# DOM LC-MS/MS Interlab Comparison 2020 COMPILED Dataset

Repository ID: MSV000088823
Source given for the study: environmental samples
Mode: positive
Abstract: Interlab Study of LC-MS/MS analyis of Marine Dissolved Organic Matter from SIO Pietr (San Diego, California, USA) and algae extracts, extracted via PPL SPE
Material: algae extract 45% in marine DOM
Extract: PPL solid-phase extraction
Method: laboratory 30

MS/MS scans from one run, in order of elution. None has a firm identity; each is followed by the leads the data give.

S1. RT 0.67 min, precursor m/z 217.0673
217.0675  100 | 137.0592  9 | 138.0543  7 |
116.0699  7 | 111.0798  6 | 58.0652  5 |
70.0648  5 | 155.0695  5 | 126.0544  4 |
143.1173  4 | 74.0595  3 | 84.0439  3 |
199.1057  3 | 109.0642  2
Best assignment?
Small ions: 138.0543 C7H8NO2+, 126.0544 C6H8NO2+, 84.0439 C4H6NO+, 74.0595 C3H8NO+. No formula scored well. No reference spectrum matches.

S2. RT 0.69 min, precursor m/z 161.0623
99.0435  100 (C5H7O2+ loss of C2H6S) | 161.0620  92 (C7H13O2S+ (precursor)) | 71.0488  28 (C4H7O+ loss of C3H6OS) |
61.0105  22 (C2H5S+) | 84.0439  10 | 116.0699  8 |
130.0491  4 | 102.0545  3 | 130.0856  2 |
144.0648  2
What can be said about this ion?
Best ion formula, uncertain: C7H13O2S+.
Candidates for C7H13O2S [M]+, with the chance of each: [(E)-4-methoxy-4-oxobut-2-enyl]-dimethylsulfanium, COC(=O)C=CC[S+](C)C 10%; C=C(C[S+](C)C)C(=O)OC (in silico) 5%; CC(=O)C(=O)CC[S+](C)C (in silico) 4%; none of these 81%

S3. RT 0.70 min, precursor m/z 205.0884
115.0383  100 (C5H7O3+ loss of C4H10S) | 111.0434  85 (C6H7O2+ loss of C3H10OS) | 205.0877  77 (C9H17O3S+ (precursor)) |
143.0696  57 (C7H11O3+ loss of C2H6S) | 83.0487  38 (C5H7O+) | 113.0590  29 (C6H9O2+ loss of C3H8OS) |
87.0436  21 (C4H7O2+) | 115.0747  18 (C6H11O2+ loss of C3H6OS) | 142.9887  13 |
55.0179  10 (C3H3O+) | 139.0579  6 | 97.0643  6 (C6H9O+) |
75.0437  5 (C3H7O2+) | 85.0279  5 (C4H5O2+)
Best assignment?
Best ion formula, uncertain: C9H17O3S+.
Candidates for C9H17O3S [M]+, with the chance of each: COC(=O)CCC(=O)CC[S+](C)C (in silico) 14%; none of these 86%
